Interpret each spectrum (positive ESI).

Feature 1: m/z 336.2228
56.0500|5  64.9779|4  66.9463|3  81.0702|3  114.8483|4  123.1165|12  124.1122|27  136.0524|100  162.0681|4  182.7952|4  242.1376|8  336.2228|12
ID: By mass alone: 124.1122 C8H14N+, 123.1165 C9H15+. No formula scored well. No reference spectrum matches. It comes off at 317 s.

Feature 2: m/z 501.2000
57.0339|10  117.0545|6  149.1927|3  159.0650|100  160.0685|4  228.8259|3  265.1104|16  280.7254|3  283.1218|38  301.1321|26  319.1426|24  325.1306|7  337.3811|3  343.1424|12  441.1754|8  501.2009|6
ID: Ion formula probably C27H30N2NaO6+. This ion alone may not settle the call. It comes off at 174 s.
Assigned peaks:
- 501.2009 = C27H30N2NaO6+ precursor
- 343.1424 = C20H20N2NaO2+ (loss of C7H10O4)
- 325.1306 = C20H18N2NaO+ (loss of C7H12O5)
- 319.1426 = C18H20N2NaO2+ (loss of C9H10O4)
- 265.1104 = C17H15NO2+•
- 159.0650 = C7H11O4+
- 117.0545 = C5H9O3+
- 57.0339 = C3H5O+

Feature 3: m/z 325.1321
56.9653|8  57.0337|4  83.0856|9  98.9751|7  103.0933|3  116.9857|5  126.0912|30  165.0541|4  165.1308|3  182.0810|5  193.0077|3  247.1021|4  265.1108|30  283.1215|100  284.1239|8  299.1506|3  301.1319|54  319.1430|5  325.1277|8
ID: Losses from the precursor: C2H2O to 283.1215, C2H4O2 to 265.1108. By mass alone: 126.0912 C7H12NO+, 83.0856 C6H11+. No formula scored well. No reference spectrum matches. It comes off at 174 s.

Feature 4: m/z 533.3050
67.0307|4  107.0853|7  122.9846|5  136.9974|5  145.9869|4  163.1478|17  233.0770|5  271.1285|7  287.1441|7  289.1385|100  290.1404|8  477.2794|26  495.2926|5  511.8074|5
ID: By mass alone: 163.1478 C12H19+, 107.0853 C8H11+. No formula scored well. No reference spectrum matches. It comes off at 173 s.

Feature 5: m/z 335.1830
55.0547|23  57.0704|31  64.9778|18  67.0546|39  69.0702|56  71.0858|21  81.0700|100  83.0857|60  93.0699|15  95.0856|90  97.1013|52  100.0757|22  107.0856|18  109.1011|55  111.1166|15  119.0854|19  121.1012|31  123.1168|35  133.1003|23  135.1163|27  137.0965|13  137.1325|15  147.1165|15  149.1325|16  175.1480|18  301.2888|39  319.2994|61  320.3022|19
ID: Ion formula probably C17H28NaO5+. The call may need more than this one scan. It comes off at 436 s.
Assigned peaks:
- 175.1480 = C13H19+ (loss of C4H9NaO5)
- 149.1325 = C11H17+ (loss of C6H11NaO5)
- 147.1165 = C11H15+ (loss of C6H13NaO5)
- 137.1325 = C10H17+ (loss of C7H11NaO5)
- 137.0965 = C9H13O+ (loss of C8H15NaO4)
- 135.1163 = C10H15+
- 133.1003 = C10H13+
- 123.1168 = C9H15+
- 121.1012 = C9H13+
- 119.0854 = C9H11+
- 111.1166 = C8H15+
- 109.1011 = C8H13+
- 107.0856 = C8H11+
- 97.1013 = C7H13+
- 95.0856 = C7H11+
- 93.0699 = C7H9+
- 83.0857 = C6H11+
- 81.0700 = C6H9+
- 71.0858 = C5H11+
- 69.0702 = C5H9+
- 67.0546 = C5H7+
- 57.0704 = C4H9+
- 55.0547 = C4H7+

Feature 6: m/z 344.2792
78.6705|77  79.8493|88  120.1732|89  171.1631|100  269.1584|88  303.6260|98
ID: The ion is C19H38NO4+. This scan alone may not settle the call. Some main peaks are unassigned, so the spectrum may be mixed. It comes off at 408 s.

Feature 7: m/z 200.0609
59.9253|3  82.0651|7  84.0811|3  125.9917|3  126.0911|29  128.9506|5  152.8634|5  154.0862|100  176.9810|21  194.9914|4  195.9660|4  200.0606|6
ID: By mass alone: 154.0862 C8H12NO2+, 126.0911 C7H12NO+. No formula scored well. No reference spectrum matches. It comes off at 52 s.

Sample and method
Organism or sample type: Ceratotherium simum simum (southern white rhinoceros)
Mass spectrometer: Q Exactive
Sample metadata: sex: female; setting: zoo; health: healthy; latitude and longitude as deposited: 32.88 N, 117.23 W; method: C18 reverse phase, positive ESI, Q Exactive; material: feces; extract: methanol-water (1:1)
Project: SD Zoo - Rhino fecal samples 2019
Keywords: Rhino, fecal
